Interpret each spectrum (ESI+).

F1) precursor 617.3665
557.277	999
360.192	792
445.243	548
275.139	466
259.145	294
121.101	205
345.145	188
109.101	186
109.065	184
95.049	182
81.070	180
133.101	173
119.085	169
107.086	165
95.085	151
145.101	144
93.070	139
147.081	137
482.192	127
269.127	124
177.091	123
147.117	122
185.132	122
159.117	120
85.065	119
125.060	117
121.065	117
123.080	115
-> Tentative composition C31H49N6O7+. The call may need more than this one scan. Eluted at 7.7 min.
Annotated peaks: 360.192 C19H26N3O4+ | 345.145 C18H21N2O5+ | 275.139 C15H19N2O3+ | 269.127 C14H15N5O+• | 185.132 C14H17+ | 177.091 C11H13O2+ | 159.117 C12H15+ | 147.117 C11H15+ | 147.081 C10H11O+ | 145.101 C11H13+ | 133.101 C10H13+ | 125.060 C7H9O2+ | 123.080 C8H11O+ | 121.065 C8H9O+ | 119.085 C9H11+ | 109.101 C8H13+ | 109.065 C7H9O+ | 107.086 C8H11+ | 95.085 C7H11+ | 95.049 C6H7O+ | 93.070 C7H9+ | 85.065 C5H9O+ | 81.070 C6H9+

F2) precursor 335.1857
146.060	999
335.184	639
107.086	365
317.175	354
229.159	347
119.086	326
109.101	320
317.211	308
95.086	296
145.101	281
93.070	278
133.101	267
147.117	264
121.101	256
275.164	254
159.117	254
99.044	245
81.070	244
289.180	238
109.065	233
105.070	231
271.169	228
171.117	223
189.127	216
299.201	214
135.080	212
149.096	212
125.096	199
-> C19H27O5+; most likely C19H26O5 as [M+H]+. No structure assigned. Eluted at 7.7 min.
Annotated peaks: 335.184 C19H27O5+ precursor | 317.175 C19H25O4+ | 289.180 C18H25O3+ | 275.164 C17H23O3+ | 271.169 C18H23O2+ | 229.159 C16H21O+ | 189.127 C13H17O+ | 171.117 C13H15+ | 159.117 C12H15+ | 149.096 C10H13O+ | 147.117 C11H15+ | 145.101 C11H13+ | 135.080 C9H11O+ | 133.101 C10H13+ | 125.096 C8H13O+ | 119.086 C9H11+ | 109.101 C8H13+ | 109.065 C7H9O+ | 107.086 C8H11+ | 105.070 C8H9+ | 99.044 C5H7O2+ | 95.086 C7H11+ | 93.070 C7H9+ | 81.070 C6H9+

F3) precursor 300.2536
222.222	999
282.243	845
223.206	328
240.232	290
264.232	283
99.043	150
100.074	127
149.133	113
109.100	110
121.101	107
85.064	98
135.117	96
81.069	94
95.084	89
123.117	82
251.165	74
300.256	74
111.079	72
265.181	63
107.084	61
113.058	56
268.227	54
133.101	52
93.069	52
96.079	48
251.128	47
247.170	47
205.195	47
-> A weak lead: Cer 17:1;O2, C17H33NO3, [M+H]+. Eluted at 7.7 min.
Annotated peaks: 300.256 C17H34NO3+ precursor | 282.243 C17H32NO2+ | 268.227 C16H30NO2+ | 264.232 C17H30NO+ | 240.232 C15H30NO+ | 223.206 C15H27O+ | 222.222 C15H28N+ | 205.195 C15H25+ | 149.133 C11H17+ | 135.117 C10H15+ | 133.101 C10H13+ | 123.117 C9H15+

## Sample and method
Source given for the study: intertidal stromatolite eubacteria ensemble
Mass spectrometer: Q Exactive
Method: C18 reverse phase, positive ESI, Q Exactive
Site: S10
Setting: stromatolite barrage pool
Material: pool water (dissolved organic matter)
Study: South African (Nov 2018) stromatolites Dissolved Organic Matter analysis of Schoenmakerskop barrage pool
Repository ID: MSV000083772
